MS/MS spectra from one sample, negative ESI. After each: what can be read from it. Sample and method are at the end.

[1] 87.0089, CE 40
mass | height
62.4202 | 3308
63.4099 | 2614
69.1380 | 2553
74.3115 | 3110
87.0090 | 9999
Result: Ion formula probably C3H3O3-. A better scan would help confirm this. Some main peaks are unassigned, so the spectrum may be mixed. RT = 5.4 min

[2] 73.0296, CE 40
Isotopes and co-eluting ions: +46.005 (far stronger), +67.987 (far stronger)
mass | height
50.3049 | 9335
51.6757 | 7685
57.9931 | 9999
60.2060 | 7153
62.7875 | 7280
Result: Ion formula C3H5O2-; adduct and structure open. Possibly formed in the source. Some main peaks are unassigned, so the spectrum may be mixed. RT = 5.4 min

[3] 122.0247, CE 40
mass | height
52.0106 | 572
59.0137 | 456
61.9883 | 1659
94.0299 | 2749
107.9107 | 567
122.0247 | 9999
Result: Ion formula C6H4NO2-; adduct and structure open. RT = 4.7 min

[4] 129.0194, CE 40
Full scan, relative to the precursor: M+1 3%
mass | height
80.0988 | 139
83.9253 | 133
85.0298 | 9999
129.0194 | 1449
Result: Ion C5H5O4-, likely [M-H]- of C5H6O4; structure open. RT = 4.9 min.
Ranked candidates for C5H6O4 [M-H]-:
- Itaconic acid, C=C(CC(=O)O)C(=O)O (0.30)
- Citraconic acid, CC(=CC(=O)O)C(=O)O (0.09)
- other (0.61)
Peaks:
- 85.0298 = C4H5O2-
- 129.0194 = C5H5O4- (precursor)

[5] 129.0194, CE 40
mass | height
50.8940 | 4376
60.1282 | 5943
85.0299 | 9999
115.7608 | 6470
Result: Ion formula C5H5O4-; adduct and structure open. A better scan would help confirm this. The spectrum may be mixed. RT = 5.5 min

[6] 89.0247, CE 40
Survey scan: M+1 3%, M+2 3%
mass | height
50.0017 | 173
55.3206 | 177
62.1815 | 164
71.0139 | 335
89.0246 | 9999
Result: Ion C3H5O3-, likely [M-H]- of C3H6O3; structure open. A better scan would help confirm this. RT = 5.4 min.
Ranked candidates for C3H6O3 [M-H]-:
- Lactic acid, CC(O)C(=O)O (0.30)
- Glyceraldehyde, O=CC(O)CO (0.21)
- other (0.49)
Peaks:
- 71.0139 = C3H3O2-
- 89.0246 = C3H5O3- (precursor)

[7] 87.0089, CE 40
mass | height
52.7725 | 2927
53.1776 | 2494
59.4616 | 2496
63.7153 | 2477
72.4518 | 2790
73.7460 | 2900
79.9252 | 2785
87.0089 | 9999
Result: Ion formula probably C3H3O3-. A better scan would help confirm this. Some main peaks are unassigned, so the spectrum may be mixed. RT = 4.8 min

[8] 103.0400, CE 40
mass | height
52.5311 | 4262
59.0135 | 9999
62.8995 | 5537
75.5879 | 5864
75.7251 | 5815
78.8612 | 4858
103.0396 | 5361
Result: Ion formula C4H7O3-; adduct and structure open. A better scan would help confirm this. Some main peaks are unassigned, so the spectrum may be mixed. RT = 5.0 min

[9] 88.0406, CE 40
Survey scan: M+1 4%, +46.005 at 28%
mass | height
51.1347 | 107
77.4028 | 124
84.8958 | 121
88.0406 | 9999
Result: Ion formula C3H6NO2-; adduct and structure open. Possibly formed in the source. RT = 5.4 min

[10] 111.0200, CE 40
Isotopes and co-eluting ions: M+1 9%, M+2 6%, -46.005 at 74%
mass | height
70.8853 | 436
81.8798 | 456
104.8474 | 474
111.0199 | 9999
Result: Ion formula probably C4H3N2O2-. RT = 5.2 min

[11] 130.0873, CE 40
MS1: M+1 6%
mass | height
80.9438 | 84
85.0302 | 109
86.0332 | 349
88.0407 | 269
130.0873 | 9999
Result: Ion formula C6H12NO2-; adduct and structure open. RT = 4.8 min

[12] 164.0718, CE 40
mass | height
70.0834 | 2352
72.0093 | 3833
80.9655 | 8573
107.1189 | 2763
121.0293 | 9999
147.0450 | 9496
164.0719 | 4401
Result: [M-H]- of C9H11NO2; probably Phenylalanine, NC(Cc1ccccc1)C(=O)O or a near isomer. RT = 4.7 min.
Ranked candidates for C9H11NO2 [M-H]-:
- Phenylalanine, NC(Cc1ccccc1)C(=O)O (0.46)
- other (0.54)
Peaks:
- 72.0093 = C2H2NO2-
- 121.0293 = C7H5O2-
- 147.0450 = C9H7O2-
- 164.0719 = C9H10NO2- (precursor)

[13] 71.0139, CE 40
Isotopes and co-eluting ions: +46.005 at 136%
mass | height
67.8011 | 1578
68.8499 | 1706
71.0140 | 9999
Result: Ion formula C3H3O2-; adduct and structure open. Possibly formed in the source. RT = 5.3 min

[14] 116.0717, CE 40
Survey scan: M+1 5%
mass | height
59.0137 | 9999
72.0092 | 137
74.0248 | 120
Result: Ion formula C5H10NO2-; adduct and structure open. RT = 4.7 min.
Peaks:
- 59.0137 = C2H3O2-

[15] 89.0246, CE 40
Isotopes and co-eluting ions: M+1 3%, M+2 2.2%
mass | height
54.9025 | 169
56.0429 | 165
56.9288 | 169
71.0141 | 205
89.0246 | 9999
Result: Ion formula probably C3H5O3-. RT = 4.8 min

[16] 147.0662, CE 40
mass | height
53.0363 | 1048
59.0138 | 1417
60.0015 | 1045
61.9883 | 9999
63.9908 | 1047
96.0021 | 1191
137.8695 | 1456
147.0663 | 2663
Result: Ion formula C6H11O4-; adduct and structure open. Some main peaks are unassigned, so the spectrum may be mixed. The spectrum may be mixed. RT = 5.2 min

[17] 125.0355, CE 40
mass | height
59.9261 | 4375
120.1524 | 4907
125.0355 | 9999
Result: Ion formula probably C5H5N2O2-. A better scan would help confirm this. RT = 5.3 min

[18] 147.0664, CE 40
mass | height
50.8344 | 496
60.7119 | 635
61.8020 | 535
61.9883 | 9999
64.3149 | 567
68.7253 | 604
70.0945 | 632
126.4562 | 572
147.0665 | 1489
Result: Ion formula C6H11O4-; adduct and structure open. A better scan would help confirm this. Some main peaks are unassigned, so the spectrum may be mixed. The spectrum may be mixed. RT = 5.5 min

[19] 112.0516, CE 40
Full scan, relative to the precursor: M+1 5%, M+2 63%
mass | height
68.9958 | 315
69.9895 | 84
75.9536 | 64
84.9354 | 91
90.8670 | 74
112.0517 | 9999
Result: Ion formula probably C4H6N3O-. RT = 5.6 min

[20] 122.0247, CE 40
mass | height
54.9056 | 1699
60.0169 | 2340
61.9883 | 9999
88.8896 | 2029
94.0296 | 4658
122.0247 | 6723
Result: Mass differences fit CO to 94.0296. Low-mass fragments fit 94.0296 C5H4NO-. The spectrum may be mixed. RT = 5.5 min

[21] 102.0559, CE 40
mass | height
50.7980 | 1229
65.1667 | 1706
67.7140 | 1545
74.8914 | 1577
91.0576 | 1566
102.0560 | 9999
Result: Ion formula C4H8NO2-; adduct and structure open. A better scan would help confirm this. The spectrum may be mixed. RT = 5.3 min

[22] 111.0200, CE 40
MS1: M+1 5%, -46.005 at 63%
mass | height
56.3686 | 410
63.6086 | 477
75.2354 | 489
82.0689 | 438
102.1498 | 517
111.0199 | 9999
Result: Ion formula probably C4H3N2O2-. A better scan would help confirm this. RT = 5.4 min

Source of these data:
Species: Homo sapiens
Acquired on: Thermo Q Exactive Plus Orbitrap
Clinical group: glioblastoma
Material: peripheral blood myeloid cells
Sample metadata: treatment: PBMC; chromatography: HILIC; Water''s Xbridge amide (100 x 3mm, 3.5 um)
Study: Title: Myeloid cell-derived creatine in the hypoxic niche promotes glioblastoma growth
